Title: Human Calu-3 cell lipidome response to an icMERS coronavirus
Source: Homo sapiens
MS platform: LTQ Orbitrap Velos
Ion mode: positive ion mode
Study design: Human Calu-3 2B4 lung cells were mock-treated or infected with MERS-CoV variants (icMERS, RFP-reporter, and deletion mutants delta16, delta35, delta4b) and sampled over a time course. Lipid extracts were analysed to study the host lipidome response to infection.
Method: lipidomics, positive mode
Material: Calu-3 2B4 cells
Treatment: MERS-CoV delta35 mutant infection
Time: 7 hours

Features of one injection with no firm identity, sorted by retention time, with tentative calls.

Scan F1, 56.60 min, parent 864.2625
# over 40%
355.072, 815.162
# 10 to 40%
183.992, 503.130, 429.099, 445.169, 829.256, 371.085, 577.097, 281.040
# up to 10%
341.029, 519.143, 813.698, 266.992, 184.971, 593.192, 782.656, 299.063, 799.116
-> Likely siloxane background ion. A better scan would help confirm this.

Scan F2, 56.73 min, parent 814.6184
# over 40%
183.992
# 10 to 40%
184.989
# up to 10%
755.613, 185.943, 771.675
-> Ion formula probably C46H87NO8P+. What was isolated is the M+2 isotope of that ion.

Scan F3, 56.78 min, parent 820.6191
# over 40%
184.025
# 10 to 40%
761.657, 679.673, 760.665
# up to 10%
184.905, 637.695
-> Ion formula probably C48H87NO7P+. A better scan would help confirm this.
